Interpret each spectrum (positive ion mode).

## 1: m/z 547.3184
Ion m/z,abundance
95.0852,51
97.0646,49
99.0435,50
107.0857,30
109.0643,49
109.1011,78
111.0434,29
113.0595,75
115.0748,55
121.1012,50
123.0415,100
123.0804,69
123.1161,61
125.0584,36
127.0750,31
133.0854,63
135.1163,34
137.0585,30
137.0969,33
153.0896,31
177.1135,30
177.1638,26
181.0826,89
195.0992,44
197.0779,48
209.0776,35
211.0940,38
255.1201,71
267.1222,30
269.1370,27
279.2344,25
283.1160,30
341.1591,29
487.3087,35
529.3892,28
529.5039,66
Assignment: By mass alone: 135.1163 C10H15+, 133.0854 C6H13O3+, 127.0750 C7H11O2+, 123.1161 C9H15+, 123.0804 C8H11O+, 121.1012 C9H13+, 113.0595 C6H9O2+, 109.1011 C8H13+, 109.0643 C7H9O+, 107.0857 C8H11+, 97.0646 C6H9O+, 95.0852 C7H11+. No formula scored well. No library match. tR 11.1 min.

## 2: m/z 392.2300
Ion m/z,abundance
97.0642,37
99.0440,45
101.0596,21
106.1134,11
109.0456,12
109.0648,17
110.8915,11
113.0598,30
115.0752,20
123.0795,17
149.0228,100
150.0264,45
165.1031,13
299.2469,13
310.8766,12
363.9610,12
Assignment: By mass alone: 115.0752 C6H11O2+, 113.0598 C6H9O2+, 109.0648 C7H9O+, 101.0596 C5H9O2+, 99.0440 C5H7O2+. No formula scored well. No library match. tR 11.1 min.

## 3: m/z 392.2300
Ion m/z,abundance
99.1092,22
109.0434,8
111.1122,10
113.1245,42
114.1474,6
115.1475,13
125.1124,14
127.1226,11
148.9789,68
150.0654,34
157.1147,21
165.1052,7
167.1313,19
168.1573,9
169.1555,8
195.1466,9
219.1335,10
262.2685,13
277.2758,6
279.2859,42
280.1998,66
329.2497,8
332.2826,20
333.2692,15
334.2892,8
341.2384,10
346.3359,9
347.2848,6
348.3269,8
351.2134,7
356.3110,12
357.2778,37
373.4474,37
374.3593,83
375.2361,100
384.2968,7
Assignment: By mass alone: 127.1226 C7H15N2+, 115.1475 C8H19+. No formula scored well. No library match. tR 11.1 min.

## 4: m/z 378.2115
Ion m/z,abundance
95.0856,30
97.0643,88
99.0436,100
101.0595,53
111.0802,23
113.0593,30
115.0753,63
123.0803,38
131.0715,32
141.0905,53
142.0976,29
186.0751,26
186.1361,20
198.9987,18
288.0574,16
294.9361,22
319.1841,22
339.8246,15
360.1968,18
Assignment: Ranked ion formulas (unconfirmed): C17H32NO8+ (63% of fragment height). The first would be C17H28O8 as [M+NH4]+. If C17H32NO8+: assigned ions: 186.0751 C8H12NO4+, 141.0905 C8H13O2+, 123.0803 C8H11O+, 115.0753 C6H11O2+, 113.0593 C6H9O2+, 111.0802 C7H11O+, 101.0595 C5H9O2+, 99.0436 C5H7O2+, 97.0643 C6H9O+, 95.0856 C7H11+. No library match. tR 11.1 min.

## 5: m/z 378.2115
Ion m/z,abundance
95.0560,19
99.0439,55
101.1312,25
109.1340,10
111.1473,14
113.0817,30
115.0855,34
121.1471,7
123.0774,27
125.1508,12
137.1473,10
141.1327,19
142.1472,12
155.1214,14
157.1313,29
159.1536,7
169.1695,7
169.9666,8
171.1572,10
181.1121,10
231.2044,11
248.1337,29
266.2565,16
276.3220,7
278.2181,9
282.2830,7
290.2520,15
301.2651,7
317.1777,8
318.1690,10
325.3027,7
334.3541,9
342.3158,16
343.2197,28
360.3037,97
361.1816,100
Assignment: By mass alone: 169.1695 C10H21N2+, 113.0817 C4H9N4+, 99.0439 C5H7O2+. No formula scored well. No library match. tR 11.1 min.

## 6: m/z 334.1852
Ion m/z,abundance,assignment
90.9672,11,
95.0850,19,C7H11+
97.0643,72,C6H9O+
99.0436,52,C5H7O2+
101.0591,33,C5H9O2+
109.0643,34,C7H9O+
109.1006,18,C8H13+
113.0596,49,C6H9O2+
115.0750,38,C6H11O2+
121.1010,22,C9H13+
123.0801,20,C8H11O+
123.1173,29,C9H15+
127.0746,15,C7H11O2+
131.0696,25,C6H11O3+
135.1163,19,C10H15+
137.0952,15,C9H13O+
141.0906,13,C8H13O2+
149.0596,14,C9H9O2+
157.0855,16,C8H13O3+
169.0846,45,C9H13O3+
196.8453,10,
205.1470,11,
215.1277,55,C11H19O4+
241.2700,13,
261.7951,12,
289.2868,15,
299.2751,17,
316.1545,11,
316.1866,14,
317.2840,100,
Assignment: Tentative composition C15H28NO7+. This spectrum alone may not be enough to confirm it. Confidence 0.79. tR 11.1 min.

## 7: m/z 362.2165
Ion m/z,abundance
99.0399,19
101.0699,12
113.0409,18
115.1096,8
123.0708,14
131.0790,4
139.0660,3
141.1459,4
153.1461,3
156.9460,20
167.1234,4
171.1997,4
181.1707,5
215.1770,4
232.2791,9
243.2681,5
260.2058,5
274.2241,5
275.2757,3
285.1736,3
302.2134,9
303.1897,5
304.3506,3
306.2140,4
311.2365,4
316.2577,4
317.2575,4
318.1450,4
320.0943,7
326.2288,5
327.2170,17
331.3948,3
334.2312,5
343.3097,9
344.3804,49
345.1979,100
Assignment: Ion formula C17H32NO7+; adduct and structure open. This scan alone may not settle the call. Some main peaks are unassigned, so the spectrum may be mixed. tR 11.2 min.

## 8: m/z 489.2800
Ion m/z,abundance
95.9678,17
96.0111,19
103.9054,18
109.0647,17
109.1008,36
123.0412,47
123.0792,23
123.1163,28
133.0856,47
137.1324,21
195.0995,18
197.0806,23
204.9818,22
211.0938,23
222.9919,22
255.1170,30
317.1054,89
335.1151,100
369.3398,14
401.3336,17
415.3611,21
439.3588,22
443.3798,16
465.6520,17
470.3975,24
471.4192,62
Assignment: By mass alone: 137.1324 C10H17+, 133.0856 C6H13O3+, 123.1163 C9H15+, 109.1008 C8H13+, 109.0647 C7H9O+. No formula scored well. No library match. tR 11.2 min.

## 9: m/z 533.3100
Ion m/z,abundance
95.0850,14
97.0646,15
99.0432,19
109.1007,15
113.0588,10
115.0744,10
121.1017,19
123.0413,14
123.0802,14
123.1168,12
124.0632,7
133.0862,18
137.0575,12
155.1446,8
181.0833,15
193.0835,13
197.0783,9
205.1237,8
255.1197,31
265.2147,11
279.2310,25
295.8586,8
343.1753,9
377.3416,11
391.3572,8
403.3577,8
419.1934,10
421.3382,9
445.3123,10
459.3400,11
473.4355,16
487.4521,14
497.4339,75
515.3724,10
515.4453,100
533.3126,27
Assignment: Tentative composition C30H45O8+. This spectrum alone may not be enough to confirm it. tR 11.2 min.

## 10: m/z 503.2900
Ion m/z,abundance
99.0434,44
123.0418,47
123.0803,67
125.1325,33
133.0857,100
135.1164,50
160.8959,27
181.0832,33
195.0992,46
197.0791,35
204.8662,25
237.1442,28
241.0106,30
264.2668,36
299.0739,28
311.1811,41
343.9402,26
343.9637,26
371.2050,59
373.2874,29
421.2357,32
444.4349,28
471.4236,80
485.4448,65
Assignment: By mass alone: 135.1164 C10H15+, 133.0857 C6H13O3+, 125.1325 C9H17+, 123.0803 C8H11O+. No formula scored well. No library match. tR 11.2 min.

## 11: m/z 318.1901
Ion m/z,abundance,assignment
95.0852,7,C7H11+
97.0644,41,C6H9O+
99.0437,100,C5H7O2+
99.0794,3,
101.0595,14,C5H9O2+
105.0677,2,
107.0855,2,
109.0643,5,C7H9O+
111.0437,5,C6H7O2+
111.0805,4,C7H11O+
113.0593,10,C6H9O2+
115.0750,34,C6H11O2+
121.1005,2,
123.0801,8,C8H11O+
125.0592,5,C7H9O2+
135.1163,2,
136.9790,2,
137.0958,6,C9H13O+
141.0905,7,C8H13O2+
143.0699,3,
145.0495,5,C6H9O4+
146.8289,2,
149.0971,2,
153.0906,2,
155.0689,2,
155.1060,2,
157.0856,41,C8H13O3+
165.0902,3,
169.0863,6,C9H13O3+
179.1051,2,
191.0085,2,
203.0912,4,C9H15O5+
229.1412,3,
257.9944,2,
300.1950,3,
318.1885,7,C15H28NO6+ precursor
Assignment: C15H28NO6+; most likely C15H24O6 as [M+NH4]+. No structure assigned. Confidence 0.87. tR 11.2 min.
Candidates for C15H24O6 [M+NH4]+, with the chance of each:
CC=COC1C(C2COC(C)(C)O2)OC2OC(C)(C)OC21 (0.11)
not listed (0.89)

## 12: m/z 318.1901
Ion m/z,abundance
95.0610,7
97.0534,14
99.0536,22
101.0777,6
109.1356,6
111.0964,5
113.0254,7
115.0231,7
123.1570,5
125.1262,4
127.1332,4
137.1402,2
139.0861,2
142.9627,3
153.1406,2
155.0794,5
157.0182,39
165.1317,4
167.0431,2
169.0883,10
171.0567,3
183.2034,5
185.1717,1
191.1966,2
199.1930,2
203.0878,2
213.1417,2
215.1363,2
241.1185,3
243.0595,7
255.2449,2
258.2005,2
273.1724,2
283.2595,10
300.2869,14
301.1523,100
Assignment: Ion formula C15H28NO6+; adduct and structure open. This scan alone may not settle the call. tR 11.3 min.

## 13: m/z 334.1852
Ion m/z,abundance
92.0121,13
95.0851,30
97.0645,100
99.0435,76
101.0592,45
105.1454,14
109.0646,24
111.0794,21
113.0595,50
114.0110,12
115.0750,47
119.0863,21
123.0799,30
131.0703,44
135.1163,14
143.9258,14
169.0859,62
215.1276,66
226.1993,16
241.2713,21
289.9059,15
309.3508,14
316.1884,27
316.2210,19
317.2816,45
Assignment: By mass alone: 169.0859 C9H13O3+, 135.1163 C10H15+, 131.0703 C6H11O3+, 123.0799 C8H11O+, 115.0750 C6H11O2+, 113.0595 C6H9O2+, 109.0646 C7H9O+, 101.0592 C5H9O2+, 99.0435 C5H7O2+, 97.0645 C6H9O+, 95.0851 C7H11+. Ranked ion formulas (unconfirmed): C15H28NO7+ (68% of fragment height). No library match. tR 11.3 min.

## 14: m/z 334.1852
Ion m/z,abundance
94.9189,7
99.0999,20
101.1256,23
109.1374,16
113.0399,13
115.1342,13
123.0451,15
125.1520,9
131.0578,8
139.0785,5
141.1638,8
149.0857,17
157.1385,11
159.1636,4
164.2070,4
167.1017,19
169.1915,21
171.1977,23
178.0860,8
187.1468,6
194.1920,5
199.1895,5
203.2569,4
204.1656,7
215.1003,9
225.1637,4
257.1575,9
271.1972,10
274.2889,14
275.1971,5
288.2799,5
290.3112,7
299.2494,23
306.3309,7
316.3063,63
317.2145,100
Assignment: Ion formula C15H28NO7+; adduct and structure open. This scan alone may not settle the call. Some main peaks are unassigned, so the spectrum may be mixed. tR 11.3 min.

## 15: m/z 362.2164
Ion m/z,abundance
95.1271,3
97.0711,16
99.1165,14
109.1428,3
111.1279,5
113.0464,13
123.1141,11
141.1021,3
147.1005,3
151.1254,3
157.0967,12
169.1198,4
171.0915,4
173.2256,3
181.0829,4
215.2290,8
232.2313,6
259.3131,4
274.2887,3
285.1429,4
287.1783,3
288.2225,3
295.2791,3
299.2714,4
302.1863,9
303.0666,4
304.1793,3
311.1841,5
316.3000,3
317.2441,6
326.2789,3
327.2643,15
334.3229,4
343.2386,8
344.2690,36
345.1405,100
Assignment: Ion formula C17H32NO7+; adduct and structure open. This scan alone may not settle the call. Some main peaks are unassigned, so the spectrum may be mixed. tR 11.4 min.

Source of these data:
Sample origin: Homo sapiens
Acquired on: LTQ Velos ETD
Preparation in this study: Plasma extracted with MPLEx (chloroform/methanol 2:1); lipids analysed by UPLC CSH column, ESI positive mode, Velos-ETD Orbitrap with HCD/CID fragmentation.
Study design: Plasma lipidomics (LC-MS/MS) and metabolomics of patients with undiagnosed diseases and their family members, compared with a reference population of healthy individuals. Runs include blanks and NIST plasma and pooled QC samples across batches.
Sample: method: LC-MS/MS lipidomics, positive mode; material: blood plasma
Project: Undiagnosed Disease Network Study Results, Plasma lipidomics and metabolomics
